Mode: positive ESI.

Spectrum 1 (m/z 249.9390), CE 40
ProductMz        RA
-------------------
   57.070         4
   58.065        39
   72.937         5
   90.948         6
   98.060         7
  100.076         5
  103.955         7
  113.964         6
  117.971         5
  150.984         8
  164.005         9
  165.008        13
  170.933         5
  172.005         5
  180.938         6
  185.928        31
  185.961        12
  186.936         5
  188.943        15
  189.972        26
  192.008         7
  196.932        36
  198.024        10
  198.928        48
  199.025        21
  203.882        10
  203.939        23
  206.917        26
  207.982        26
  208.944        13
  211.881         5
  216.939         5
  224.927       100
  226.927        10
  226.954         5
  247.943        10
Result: Likely inorganic or metal-containing ion. Estimated probability 0.80.

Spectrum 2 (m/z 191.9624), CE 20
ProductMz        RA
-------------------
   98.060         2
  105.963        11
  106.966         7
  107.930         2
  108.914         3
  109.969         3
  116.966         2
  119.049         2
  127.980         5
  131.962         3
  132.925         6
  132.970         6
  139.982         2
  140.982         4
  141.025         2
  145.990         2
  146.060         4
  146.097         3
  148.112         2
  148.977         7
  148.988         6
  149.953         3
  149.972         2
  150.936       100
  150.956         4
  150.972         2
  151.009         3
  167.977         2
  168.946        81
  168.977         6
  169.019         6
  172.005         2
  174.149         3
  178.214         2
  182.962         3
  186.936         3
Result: Reads as iron adduct ion (FeC3H7N3OCl+). Estimated probability 0.85.

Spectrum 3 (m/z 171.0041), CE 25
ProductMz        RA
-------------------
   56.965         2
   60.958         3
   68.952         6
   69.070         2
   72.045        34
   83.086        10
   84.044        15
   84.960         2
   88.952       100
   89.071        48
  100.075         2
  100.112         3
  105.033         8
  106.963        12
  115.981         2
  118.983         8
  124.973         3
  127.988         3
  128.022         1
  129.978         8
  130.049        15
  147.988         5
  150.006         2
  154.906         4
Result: No formula scored well. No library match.

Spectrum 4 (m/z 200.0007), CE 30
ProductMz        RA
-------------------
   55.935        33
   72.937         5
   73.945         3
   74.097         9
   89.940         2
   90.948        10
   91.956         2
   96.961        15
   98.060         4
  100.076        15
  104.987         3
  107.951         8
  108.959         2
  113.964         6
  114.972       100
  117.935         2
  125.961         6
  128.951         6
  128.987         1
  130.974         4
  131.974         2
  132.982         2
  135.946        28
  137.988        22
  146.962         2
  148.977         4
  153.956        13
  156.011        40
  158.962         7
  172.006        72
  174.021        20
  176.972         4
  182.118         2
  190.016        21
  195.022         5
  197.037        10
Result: Likely inorganic or metal-containing ion. Estimated probability 0.80.

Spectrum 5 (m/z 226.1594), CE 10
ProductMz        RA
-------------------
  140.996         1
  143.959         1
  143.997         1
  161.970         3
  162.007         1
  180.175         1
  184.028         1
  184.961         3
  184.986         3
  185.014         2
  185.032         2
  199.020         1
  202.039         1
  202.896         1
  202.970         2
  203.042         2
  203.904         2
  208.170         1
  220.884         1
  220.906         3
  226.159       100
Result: Ion formula C16H20N+; adduct and structure open. This scan alone may not settle the call.

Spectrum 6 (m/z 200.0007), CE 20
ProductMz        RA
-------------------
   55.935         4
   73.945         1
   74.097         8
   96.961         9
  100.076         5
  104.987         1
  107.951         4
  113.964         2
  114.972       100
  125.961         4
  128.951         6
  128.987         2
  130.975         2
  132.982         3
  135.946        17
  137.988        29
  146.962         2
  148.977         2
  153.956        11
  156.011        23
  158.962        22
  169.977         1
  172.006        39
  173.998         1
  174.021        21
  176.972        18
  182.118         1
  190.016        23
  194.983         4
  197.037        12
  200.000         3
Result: Likely inorganic or metal-containing ion. Estimated probability 0.80.

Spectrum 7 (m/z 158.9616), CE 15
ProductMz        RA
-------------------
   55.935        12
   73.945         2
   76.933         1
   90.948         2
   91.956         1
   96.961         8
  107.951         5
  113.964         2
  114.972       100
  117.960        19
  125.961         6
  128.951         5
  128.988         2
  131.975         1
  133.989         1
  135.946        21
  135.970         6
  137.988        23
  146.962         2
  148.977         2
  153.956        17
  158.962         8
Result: Likely inorganic or metal-containing ion. Estimated probability 0.80.

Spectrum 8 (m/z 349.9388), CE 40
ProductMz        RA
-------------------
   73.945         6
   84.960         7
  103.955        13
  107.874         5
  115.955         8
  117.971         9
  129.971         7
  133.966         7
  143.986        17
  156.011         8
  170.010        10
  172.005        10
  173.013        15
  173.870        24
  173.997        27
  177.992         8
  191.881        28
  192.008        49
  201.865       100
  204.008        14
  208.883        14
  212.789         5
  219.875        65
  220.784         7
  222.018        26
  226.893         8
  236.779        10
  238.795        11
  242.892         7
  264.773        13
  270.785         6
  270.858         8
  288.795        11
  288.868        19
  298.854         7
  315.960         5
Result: Likely inorganic or metal-containing ion. Estimated probability 0.65.

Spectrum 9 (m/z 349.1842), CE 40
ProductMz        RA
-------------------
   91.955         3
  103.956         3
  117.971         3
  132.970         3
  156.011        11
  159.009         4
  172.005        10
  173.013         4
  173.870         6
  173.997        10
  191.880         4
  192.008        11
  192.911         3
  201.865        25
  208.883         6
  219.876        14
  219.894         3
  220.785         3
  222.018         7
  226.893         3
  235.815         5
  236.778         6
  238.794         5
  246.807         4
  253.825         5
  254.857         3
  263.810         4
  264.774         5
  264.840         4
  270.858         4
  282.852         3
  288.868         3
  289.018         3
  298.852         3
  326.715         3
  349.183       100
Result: Ion formula probably C14H30NaO8+. Another ion of the same compound would help confirm this.

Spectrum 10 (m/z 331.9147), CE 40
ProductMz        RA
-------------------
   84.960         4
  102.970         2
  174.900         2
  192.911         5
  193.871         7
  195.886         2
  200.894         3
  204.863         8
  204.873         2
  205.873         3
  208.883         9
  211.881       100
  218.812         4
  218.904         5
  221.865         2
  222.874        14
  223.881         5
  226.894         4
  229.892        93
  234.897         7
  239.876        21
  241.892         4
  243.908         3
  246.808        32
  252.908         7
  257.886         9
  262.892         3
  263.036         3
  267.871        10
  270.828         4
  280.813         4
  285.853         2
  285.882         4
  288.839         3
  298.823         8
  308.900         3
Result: Likely inorganic or metal-containing ion. Estimated probability 0.65.

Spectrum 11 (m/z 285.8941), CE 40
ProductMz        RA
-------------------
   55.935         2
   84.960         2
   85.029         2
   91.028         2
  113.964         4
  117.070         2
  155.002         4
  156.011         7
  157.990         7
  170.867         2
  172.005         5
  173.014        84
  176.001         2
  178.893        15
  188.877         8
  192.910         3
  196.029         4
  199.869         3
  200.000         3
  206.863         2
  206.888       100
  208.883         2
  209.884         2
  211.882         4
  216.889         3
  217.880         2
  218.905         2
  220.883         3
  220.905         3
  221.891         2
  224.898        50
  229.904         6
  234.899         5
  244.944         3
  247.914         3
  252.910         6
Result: Likely inorganic or metal-containing ion. Estimated probability 0.80.

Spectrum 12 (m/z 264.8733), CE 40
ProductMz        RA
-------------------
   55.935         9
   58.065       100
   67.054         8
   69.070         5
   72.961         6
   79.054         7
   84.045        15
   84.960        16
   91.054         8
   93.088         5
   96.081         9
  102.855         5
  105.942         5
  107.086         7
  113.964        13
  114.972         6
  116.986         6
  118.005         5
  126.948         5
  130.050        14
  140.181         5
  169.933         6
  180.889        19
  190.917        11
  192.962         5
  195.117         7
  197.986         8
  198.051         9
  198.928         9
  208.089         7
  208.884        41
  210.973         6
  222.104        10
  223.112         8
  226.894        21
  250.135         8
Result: Fragments with one fitting formula: 58.065 C3H8N+. No formula scored well. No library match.

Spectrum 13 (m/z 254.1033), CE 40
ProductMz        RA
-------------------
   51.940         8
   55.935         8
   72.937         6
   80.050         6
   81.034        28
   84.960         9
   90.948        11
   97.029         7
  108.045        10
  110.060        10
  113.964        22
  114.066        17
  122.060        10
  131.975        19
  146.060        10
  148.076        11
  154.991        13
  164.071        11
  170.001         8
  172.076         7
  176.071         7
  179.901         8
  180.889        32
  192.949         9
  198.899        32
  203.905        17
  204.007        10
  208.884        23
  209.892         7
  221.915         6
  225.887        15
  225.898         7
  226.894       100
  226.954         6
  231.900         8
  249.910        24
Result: Precursor loses C5H8O4 to 122.060. Fragments with one fitting formula: 122.060 C7H8NO+, 114.066 C4H8N3O+, 110.060 C6H8NO+, 108.045 C6H6NO+, 97.029 C5H5O2+, 81.034 C5H5O+, 80.050 C5H6N+. No formula scored well. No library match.

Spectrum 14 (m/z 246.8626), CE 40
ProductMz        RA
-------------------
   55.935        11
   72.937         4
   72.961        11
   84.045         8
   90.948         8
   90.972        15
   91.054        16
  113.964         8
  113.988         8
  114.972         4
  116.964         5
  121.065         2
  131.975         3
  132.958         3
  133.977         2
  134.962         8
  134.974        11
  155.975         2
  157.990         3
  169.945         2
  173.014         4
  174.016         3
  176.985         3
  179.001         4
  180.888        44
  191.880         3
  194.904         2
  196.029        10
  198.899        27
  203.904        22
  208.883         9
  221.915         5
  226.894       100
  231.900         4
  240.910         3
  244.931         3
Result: Likely inorganic or metal-containing ion. Estimated probability 0.80.

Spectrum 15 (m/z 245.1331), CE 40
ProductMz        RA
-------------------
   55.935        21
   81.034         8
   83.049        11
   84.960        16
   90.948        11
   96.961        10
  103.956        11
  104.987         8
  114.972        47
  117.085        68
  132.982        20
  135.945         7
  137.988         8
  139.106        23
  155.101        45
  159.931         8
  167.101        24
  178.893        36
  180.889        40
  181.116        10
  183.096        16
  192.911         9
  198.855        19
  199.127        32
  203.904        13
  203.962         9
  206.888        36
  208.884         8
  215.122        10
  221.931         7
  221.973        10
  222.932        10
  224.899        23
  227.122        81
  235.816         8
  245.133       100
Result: Precursor loses H2O to 227.122, CH2O to 215.122, CH2O2 to 199.127, CH2O2 + H2O to 181.116. Fragments with one fitting formula: 83.049 C5H7O+, 81.034 C5H5O+. No formula scored well. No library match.

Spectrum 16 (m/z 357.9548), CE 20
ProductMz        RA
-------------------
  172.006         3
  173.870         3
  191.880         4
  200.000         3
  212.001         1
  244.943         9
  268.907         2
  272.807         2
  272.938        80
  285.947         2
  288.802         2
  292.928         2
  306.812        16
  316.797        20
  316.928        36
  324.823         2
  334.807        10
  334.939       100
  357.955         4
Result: Likely inorganic or metal-containing ion. Estimated probability 0.80.

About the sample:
Species named by the depositors: Homo sapiens
Dataset: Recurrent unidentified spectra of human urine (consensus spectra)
